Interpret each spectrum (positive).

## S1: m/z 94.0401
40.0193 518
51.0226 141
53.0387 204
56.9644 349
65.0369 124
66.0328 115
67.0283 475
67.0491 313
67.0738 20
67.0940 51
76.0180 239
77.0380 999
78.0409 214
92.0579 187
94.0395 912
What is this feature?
Tentative composition C4H4N3+. The call may need more than this one scan.

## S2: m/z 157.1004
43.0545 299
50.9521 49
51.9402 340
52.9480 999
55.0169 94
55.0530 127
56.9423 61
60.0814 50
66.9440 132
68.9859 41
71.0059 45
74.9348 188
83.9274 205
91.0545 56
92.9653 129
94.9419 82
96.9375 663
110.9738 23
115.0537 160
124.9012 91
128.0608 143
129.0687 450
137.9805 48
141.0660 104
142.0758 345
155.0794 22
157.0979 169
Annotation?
Tentative composition C12H13+. The call may need more than this one scan. Much of the strong signal is not assigned to this ion.

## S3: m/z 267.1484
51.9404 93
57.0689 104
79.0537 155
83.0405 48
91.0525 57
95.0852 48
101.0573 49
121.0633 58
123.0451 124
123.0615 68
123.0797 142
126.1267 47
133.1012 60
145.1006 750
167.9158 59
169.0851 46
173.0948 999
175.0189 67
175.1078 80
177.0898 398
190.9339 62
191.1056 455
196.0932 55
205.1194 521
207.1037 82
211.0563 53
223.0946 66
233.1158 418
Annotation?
Small ions: 145.1006 C11H13+, 133.1012 C10H13+, 79.0537 C6H7+, 57.0689 C4H9+. Formula: undetermined. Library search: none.

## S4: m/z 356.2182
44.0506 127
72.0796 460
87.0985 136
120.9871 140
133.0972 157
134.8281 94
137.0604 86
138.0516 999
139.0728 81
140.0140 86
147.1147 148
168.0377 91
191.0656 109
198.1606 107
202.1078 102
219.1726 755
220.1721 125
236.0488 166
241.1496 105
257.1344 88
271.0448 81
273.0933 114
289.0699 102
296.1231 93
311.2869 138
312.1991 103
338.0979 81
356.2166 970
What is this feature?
Small ions: 72.0796 C4H10N+, 44.0506 C2H6N+. Formula: undetermined. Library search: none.

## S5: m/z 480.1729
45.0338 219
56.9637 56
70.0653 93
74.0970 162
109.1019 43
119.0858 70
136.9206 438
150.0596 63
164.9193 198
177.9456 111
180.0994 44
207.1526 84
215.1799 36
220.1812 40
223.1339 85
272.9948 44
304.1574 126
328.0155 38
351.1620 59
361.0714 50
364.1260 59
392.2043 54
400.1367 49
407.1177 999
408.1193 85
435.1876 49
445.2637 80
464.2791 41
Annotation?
Small ions: 119.0858 C9H11+, 74.0970 C4H12N+, 70.0653 C4H8N+, 45.0338 C2H5O+. Formula: undetermined. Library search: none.

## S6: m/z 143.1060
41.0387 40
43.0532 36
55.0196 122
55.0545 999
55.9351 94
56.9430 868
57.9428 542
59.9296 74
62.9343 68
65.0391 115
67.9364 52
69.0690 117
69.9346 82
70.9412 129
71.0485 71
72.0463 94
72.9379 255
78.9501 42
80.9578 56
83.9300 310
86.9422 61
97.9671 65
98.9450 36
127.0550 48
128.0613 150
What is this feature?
Tentative composition C8H15O2+. This scan alone may not settle the call. Much of the strong signal is not assigned to this ion.

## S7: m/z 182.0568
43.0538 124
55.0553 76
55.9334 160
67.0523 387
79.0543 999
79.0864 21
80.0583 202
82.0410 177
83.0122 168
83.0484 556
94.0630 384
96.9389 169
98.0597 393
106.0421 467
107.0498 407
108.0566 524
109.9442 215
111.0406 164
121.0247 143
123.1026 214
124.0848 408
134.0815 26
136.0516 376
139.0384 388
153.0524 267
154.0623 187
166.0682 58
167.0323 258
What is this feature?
Tentative composition C7H8N3O3+.

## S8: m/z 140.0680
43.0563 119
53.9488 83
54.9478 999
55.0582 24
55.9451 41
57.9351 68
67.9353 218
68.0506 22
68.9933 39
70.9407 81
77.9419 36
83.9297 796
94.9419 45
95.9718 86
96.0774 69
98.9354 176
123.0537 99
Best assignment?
Likely inorganic or metal-containing ion. (p = 0.80).

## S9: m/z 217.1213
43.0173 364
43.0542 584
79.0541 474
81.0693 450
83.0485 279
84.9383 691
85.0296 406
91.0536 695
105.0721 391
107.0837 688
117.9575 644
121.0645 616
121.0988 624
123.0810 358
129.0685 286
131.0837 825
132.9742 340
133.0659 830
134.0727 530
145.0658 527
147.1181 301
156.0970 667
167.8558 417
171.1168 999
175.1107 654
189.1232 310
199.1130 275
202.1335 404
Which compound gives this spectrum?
Tentative composition C14H17O2+. The call may need more than this one scan.

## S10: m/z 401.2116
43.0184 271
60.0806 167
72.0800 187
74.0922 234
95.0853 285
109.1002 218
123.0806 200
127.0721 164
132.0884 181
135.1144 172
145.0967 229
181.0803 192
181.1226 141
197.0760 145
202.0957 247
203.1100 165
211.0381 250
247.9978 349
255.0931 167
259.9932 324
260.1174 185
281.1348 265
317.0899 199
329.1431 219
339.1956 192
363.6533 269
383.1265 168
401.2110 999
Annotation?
Small ions: 145.0967 C6H13N2O2+, 95.0853 C7H11+, 72.0800 C4H10N+, 60.0806 C3H10N+, 43.0184 C2H3O+. Formula: undetermined. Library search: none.

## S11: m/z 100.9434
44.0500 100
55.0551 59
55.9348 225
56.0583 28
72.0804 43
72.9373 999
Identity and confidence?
Formula: undetermined. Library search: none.

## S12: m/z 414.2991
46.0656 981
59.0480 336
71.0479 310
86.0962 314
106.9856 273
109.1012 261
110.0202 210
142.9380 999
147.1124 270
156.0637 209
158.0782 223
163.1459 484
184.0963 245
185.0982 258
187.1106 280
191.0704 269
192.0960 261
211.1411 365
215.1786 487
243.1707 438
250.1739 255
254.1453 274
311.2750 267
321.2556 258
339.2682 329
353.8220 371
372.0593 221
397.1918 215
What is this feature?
Precursor loses C2H5NO2 to 339.2682. Small ions: 109.1012 C8H13+, 86.0962 C5H12N+, 59.0480 C3H7O+, 46.0656 C2H8N+. Commonly read as 86.0962 (leucine or isoleucine immonium), though other structures fit. Formula: undetermined. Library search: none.

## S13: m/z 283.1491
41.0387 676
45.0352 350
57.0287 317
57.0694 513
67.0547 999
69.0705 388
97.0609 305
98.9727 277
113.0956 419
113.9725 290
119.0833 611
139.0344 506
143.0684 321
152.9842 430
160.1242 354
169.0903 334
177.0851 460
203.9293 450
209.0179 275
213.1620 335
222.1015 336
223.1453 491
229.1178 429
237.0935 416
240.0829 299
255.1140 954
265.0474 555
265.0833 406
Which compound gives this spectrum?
Precursor loses 3 H2O to 229.1178. Small ions: 69.0705 C5H9+, 67.0547 C5H7+, 57.0694 C4H9+, 41.0387 C3H5+. Formula: undetermined. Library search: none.

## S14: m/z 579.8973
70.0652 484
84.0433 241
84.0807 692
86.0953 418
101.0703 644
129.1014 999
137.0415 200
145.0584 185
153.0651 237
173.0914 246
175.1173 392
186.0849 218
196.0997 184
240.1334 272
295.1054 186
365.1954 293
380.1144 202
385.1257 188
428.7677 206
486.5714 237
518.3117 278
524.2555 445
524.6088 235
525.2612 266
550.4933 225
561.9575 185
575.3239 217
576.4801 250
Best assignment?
Small ions: 101.0703 C4H9N2O+, 86.0953 C5H12N+, 84.0807 C5H10N+, 70.0652 C4H8N+. Commonly read as 86.0953 (leucine or isoleucine immonium), 84.0807 (lysine or pipecolate immonium), 70.0652 (proline immonium), though other structures fit. Formula: undetermined. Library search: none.

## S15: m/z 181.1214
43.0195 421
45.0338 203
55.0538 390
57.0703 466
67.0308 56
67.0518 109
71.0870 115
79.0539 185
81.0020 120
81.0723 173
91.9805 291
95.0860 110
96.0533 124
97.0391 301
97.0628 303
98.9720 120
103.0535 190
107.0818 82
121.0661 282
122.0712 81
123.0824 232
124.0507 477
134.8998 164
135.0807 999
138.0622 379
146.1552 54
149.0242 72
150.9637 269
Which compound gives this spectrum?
Tentative composition C11H17O2+.

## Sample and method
Organism or sample type: Homo sapiens
Instrument: 6545 Q-TOF LC/MS
Project: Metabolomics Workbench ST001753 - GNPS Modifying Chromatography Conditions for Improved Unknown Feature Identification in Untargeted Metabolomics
Tags: GNPS
